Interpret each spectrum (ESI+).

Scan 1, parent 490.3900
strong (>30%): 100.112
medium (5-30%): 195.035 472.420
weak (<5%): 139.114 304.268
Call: Best ion formula, uncertain: C30H52NO4+. This scan alone may not settle the call. Confidence 0.65. Retention time: 87.0 min.
Peak formulas, by exact mass: 100.112: C6H14N+

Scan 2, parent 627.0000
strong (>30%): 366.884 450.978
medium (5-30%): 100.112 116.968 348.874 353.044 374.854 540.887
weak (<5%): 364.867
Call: Reads as inorganic or metal-containing ion. Confidence 0.80. Retention time: 87.3 min.

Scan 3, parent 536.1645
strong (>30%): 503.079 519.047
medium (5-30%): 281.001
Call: Reads as siloxane background ion. This scan alone may not settle the call. Confidence 0.93. Retention time: 87.4 min.

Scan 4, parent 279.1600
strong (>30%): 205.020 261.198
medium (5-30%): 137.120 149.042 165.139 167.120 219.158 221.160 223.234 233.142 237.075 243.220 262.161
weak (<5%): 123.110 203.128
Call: Best ion formula, uncertain: C16H23O4+. This scan alone may not settle the call. Some main peaks are unassigned, so the spectrum may be mixed. Retention time: 87.4 min.

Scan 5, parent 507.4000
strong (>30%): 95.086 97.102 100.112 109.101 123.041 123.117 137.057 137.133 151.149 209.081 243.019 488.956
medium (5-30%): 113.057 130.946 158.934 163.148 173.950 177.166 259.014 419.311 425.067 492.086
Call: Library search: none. Candidate ion formulas, none certain: C26H55N2O7+ (71% of fragment height). By mass alone: 163.148 C12H19+, 151.149 C11H19+, 137.133 C10H17+, 123.117 C9H15+, 109.101 C8H13+, 100.112 C6H14N+, 97.102 C7H13+, 95.086 C7H11+. Retention time: 87.4 min.

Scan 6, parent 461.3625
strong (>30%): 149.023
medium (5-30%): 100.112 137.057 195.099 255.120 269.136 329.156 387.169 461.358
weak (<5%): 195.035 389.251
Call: C29H49O4+; most likely C29H48O4 as [M+H]+. No structure assigned. Likely class: Benzene and substituted derivatives. This scan alone may not settle the call. Confidence 0.86. Retention time: 87.7 min.
Peak formulas, by exact mass: 149.023: C8H5O3+ | 461.358: C29H49O4+ precursor
Ranked candidates for C29H48O4 [M+H]+: 1-O-decyl 2-O-undecyl benzene-1,2-dicarboxylate, CCCCCCCCCCCOC(=O)c1ccccc1C(=O)OCCCCCCCCCC: 0.13 | 2-henicosoxycarbonylbenzoic acid, CCCCCCCCCCCCCCCCCCCCCOC(=O)c1ccccc1C(=O)O: 0.08 | none of these: 0.79

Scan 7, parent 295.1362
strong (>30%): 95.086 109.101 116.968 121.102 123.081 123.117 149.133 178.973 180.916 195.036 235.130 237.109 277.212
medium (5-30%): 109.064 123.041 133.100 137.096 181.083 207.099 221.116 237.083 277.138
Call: Reads as siloxane background ion. This scan alone may not settle the call. Confidence 0.93. Retention time: 87.7 min.

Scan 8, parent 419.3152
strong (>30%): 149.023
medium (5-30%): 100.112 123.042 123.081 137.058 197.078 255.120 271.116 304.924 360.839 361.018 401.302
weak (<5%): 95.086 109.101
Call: C26H43O4+; most likely C26H42O4 as [M+H]+. No structure assigned. Likely class: Benzene and substituted derivatives. Confidence 0.74. Retention time: 87.7 min.
Peak formulas, by exact mass: 95.086: C7H11+ | 109.101: C8H13+ | 123.081: C8H11O+ | 149.023: C8H5O3+

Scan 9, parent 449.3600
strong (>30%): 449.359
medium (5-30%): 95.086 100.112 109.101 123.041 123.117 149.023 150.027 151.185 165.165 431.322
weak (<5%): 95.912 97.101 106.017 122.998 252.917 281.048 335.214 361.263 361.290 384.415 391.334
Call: Best ion formula, uncertain: C26H50NaO4+. Retention time: 87.8 min.

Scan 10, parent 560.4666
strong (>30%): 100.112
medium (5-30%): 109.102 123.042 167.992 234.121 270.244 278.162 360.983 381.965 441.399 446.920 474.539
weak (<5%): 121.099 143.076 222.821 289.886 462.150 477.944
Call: Best ion formula, uncertain: C35H62NO4+. This scan alone may not settle the call. Confidence 0.71. Retention time: 87.8 min.
Peak formulas, by exact mass: 100.112: C6H14N+ | 109.102: C8H13+ | 270.244: C16H32NO2+

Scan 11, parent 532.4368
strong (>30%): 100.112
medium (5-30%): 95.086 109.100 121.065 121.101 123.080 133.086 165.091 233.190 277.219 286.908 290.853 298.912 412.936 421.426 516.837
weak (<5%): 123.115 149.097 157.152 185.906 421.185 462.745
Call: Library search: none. Candidate ion formulas, none certain: C33H58NO4+ (51% of fragment height). Under C33H58NO4+: fragments: 233.190 C16H25O+, 165.091 C10H13O2+, 123.080 C8H11O+, 121.101 C9H13+, 121.065 C8H9O+, 100.112 C6H14N+, 95.086 C7H11+. Retention time: 88.1 min.

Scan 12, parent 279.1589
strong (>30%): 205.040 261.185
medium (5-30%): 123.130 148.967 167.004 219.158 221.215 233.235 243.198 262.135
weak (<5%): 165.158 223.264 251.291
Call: Composition C16H23O4+; not identified further. This scan alone may not settle the call. Some main peaks are unassigned, so the spectrum may be mixed. Retention time: 88.5 min.

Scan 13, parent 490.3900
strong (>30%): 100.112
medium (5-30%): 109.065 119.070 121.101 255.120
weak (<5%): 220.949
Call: Best ion formula, uncertain: C30H52NO4+. Confidence 0.50. Retention time: 88.5 min.
Peak formulas, by exact mass: 100.112: C6H14N+ | 109.065: C7H9O+ | 119.070: C5H11O3+ | 121.101: C9H13+

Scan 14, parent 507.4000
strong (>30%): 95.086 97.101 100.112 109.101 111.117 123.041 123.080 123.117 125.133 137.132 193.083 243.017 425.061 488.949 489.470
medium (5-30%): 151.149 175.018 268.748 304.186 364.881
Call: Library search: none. Formula: undetermined. By mass alone: 151.149 C11H19+, 137.132 C10H17+, 125.133 C9H17+, 123.117 C9H15+, 111.117 C8H15+, 109.101 C8H13+, 100.112 C6H14N+, 97.101 C7H13+, 95.086 C7H11+. Retention time: 88.5 min.

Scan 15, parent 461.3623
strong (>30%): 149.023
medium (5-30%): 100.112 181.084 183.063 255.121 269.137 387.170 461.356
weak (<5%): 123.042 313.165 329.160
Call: C29H49O4+; most likely C29H48O4 as [M+H]+. No structure assigned. Likely class: Benzene and substituted derivatives. This scan alone may not settle the call. Confidence 0.86. Retention time: 88.7 min.
Peak formulas, by exact mass: 149.023: C8H5O3+
Ranked candidates for C29H48O4 [M+H]+: 1-O-decyl 2-O-undecyl benzene-1,2-dicarboxylate, CCCCCCCCCCCOC(=O)c1ccccc1C(=O)OCCCCCCCCCC: 0.13 | 2-henicosoxycarbonylbenzoic acid, CCCCCCCCCCCCCCCCCCCCCOC(=O)c1ccccc1C(=O)O: 0.08 | none of these: 0.79

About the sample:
Organism or sample type: Mus musculus
Acquired on: LTQ Orbitrap Velos
Preparation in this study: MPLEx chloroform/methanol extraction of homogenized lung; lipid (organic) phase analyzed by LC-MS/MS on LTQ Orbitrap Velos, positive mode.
Material: lung
Treatment: mock infection (PBS)
Method: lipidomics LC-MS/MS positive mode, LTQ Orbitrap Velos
Time: 4 days
Title: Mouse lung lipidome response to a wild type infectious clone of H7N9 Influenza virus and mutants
